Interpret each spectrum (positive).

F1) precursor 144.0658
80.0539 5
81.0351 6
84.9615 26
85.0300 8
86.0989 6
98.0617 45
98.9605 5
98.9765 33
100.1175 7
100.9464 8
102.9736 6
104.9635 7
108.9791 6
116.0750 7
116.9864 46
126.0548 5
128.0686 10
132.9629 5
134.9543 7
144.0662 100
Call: Best ion formula, uncertain: C6H10NO3+. RT 59 s.

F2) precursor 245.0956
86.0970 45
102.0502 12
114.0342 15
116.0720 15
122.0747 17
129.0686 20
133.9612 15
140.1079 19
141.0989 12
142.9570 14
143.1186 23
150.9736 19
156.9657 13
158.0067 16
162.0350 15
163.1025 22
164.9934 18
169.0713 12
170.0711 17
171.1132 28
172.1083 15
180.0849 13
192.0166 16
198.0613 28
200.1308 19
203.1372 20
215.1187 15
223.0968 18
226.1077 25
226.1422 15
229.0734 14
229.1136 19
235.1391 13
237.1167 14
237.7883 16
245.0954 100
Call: Best ion formula, uncertain: C10H17N2O3S+. RT 91 s.

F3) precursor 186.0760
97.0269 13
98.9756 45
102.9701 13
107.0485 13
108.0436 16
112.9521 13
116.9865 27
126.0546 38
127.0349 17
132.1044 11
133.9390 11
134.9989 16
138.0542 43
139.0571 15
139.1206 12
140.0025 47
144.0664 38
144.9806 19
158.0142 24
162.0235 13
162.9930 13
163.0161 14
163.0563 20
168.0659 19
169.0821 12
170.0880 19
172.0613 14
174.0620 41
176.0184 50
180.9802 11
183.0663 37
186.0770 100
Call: Likely formula C8H11NO4 ([M+H]+, ion C8H12NO4+). Much of the strong signal is not assigned to this ion. RT 92 s.

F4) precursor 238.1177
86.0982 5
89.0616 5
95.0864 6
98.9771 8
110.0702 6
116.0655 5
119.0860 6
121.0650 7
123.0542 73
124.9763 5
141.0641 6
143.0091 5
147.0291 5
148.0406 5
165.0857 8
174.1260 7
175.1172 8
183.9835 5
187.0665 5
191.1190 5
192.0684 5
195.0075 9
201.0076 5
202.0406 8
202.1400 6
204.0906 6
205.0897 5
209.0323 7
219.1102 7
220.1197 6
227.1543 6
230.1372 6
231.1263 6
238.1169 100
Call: Low-mass fragments fit 121.0650 C8H9O+, 95.0864 C7H11+. RT 93 s.

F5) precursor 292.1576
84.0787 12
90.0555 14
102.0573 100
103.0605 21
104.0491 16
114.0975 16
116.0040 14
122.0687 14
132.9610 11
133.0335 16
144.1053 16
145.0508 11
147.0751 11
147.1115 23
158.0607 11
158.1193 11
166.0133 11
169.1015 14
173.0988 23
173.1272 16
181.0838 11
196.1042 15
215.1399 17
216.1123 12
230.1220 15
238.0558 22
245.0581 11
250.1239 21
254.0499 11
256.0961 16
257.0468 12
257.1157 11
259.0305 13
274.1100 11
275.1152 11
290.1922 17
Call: Low-mass fragments fit 169.1015 C13H13+, 104.0491 C7H6N+, 90.0555 C3H8NO2+. RT 94 s.

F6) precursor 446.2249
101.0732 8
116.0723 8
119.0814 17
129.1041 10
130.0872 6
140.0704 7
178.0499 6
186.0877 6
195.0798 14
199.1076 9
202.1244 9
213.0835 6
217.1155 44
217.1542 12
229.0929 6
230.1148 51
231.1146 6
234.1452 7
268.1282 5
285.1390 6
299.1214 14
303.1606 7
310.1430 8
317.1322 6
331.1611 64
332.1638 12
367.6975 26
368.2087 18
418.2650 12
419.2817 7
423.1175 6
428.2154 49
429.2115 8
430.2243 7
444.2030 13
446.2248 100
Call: Neutral losses: H2O to 428.2154. Low-mass fragments fit 130.0872 C6H12NO2+, 119.0814 C4H11N2O2+. RT 97 s.

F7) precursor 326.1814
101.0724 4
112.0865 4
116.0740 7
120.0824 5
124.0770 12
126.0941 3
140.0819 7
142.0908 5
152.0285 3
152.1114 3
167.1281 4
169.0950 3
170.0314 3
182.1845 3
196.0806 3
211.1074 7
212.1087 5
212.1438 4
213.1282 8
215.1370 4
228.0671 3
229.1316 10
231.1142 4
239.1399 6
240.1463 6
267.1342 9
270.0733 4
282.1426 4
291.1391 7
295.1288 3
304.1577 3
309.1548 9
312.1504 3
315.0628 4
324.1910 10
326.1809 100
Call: Neutral losses: NH3 to 309.1548. Low-mass fragments fit 140.0819 C6H10N3O+, 112.0865 C5H10N3+. RT 100 s.

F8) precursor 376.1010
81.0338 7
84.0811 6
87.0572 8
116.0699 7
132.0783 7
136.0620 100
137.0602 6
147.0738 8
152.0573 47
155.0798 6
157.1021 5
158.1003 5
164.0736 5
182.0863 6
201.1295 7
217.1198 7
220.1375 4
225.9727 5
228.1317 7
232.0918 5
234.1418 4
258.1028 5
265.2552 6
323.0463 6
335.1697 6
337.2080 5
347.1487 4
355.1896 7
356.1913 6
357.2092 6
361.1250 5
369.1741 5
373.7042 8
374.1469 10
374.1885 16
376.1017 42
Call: Low-mass fragments fit 157.1021 C12H13+, 116.0699 C5H10NO2+, 84.0811 C5H10N+, 81.0338 C5H5O+. RT 100 s.

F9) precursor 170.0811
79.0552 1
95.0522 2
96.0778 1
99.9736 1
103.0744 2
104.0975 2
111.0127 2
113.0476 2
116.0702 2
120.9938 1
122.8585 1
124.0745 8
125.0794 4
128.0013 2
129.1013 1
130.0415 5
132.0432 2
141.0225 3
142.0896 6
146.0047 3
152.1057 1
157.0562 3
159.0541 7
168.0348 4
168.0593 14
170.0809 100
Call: Best ion formula, uncertain: C8H12NO3+. RT 103 s.

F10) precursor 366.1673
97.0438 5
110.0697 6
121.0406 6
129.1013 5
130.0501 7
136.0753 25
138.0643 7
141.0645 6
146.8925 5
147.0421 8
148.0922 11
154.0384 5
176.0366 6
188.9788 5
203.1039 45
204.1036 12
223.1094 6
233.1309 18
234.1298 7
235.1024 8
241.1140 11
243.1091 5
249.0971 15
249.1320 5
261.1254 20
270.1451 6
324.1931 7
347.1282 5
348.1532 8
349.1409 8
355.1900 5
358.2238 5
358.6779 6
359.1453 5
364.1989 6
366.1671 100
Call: Best ion formula, uncertain: C20H25NNaO4+. Confidence 0.57. RT 106 s.
Peak formulas, by exact mass: 366.1671: precursor; 349.1409: C20H22NaO4+ (loss of NH3); 261.1254: C17H18NaO+; 249.0971: C11H16NNaO4+•; 223.1094: C14H16NaO+; 203.1039: C11H16NaO2+; 154.0384: C9H7NaO+•; 147.0421: C7H8NaO2+; 136.0753: C8H10NO+; 130.0501: C5H8NO3+

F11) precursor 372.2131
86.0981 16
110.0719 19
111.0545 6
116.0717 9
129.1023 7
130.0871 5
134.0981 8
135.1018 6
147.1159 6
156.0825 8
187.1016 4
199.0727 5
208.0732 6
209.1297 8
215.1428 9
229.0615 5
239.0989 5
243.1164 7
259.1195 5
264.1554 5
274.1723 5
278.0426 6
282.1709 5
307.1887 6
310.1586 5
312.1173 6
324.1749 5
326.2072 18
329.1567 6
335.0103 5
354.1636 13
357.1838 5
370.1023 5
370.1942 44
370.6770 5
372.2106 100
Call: Neutral losses: CH2O2 to 326.2072. Low-mass fragments fit 135.1018 C6H15O3+, 130.0871 C6H12NO2+. RT 110 s.

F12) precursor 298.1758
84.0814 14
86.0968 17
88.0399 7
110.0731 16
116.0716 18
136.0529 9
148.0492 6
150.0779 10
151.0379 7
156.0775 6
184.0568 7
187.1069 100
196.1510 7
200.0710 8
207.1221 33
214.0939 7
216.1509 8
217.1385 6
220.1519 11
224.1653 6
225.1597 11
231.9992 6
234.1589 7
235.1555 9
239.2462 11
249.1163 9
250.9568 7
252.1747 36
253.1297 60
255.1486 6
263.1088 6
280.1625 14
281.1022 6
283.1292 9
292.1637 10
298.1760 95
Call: Likely formula C14H23N3O4 ([M+H]+, ion C14H24N3O4+). Confidence 0.70. RT 116 s.
Peak formulas, by exact mass: 298.1760: precursor; 253.1297: C13H19NO4+•; 225.1597: C12H21N2O2+ (loss of C2H3NO2); 224.1653: C13H22NO2+ (loss of CH2N2O2); 216.1509: C13H18N3+ (loss of CH6O4); 187.1069: C8H15N2O3+; 156.0775: C6H10N3O2+; 116.0716: C5H10NO2+; 88.0399: C3H6NO2+; 86.0968: C5H12N+; 84.0814: C5H10N+

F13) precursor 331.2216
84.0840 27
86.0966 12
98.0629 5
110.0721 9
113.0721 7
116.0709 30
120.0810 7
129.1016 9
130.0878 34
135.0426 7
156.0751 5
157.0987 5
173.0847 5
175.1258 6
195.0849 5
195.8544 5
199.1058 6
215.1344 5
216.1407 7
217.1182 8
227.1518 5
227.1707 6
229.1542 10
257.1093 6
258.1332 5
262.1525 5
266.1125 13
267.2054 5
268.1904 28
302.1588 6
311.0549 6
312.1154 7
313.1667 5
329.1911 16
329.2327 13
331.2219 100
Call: Best ion formula, uncertain: C16H31N2O5+. The call may need more than this one scan. RT 127 s.

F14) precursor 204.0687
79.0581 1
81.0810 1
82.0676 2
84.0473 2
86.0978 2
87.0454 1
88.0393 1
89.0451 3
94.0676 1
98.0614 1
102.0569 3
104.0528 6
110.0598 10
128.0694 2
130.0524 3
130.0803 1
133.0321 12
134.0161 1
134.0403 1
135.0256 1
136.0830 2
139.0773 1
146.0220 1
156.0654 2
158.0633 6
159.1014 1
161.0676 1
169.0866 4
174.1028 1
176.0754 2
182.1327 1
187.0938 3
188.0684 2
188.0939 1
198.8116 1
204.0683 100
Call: Likely formula C8H13NO3S ([M+H]+, ion C8H14NO3S+). Likely class: Carboxylic acids and derivatives. Confidence 0.78. RT 129 s.
Peak formulas, by exact mass: 204.0683: precursor; 158.0633: C7H12NOS+ (loss of CH2O2); 156.0654: C7H10NO3+ (loss of CH4S); 133.0321: C5H9O2S+ (loss of C3H5NO); 110.0598: C6H8NO+ (loss of C2H6O2S); 104.0528: C4H10NS+; 88.0393: C3H6NO2+

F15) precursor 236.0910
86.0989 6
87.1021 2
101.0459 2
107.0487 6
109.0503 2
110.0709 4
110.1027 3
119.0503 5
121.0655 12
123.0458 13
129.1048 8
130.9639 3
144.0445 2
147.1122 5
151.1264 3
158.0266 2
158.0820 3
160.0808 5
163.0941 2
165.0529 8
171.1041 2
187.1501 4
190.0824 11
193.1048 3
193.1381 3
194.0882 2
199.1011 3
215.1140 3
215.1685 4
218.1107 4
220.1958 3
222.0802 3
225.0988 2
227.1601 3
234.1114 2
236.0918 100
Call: Neutral losses: C5H7NO3 to 107.0487. Low-mass fragments fit 158.0820 C7H12NO3+, 147.1122 C6H15N2O2+, 121.0655 C8H9O+, 110.0709 C5H8N3+. RT 130 s.

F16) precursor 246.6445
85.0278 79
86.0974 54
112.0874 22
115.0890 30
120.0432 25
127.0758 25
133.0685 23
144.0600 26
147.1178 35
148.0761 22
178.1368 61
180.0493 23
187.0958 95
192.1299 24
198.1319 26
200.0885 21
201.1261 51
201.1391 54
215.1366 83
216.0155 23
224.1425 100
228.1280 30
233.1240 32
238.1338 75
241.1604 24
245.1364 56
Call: Unknown. RT 138 s.

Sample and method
Sample origin: Mus musculus
Instrument: maXis
Preparation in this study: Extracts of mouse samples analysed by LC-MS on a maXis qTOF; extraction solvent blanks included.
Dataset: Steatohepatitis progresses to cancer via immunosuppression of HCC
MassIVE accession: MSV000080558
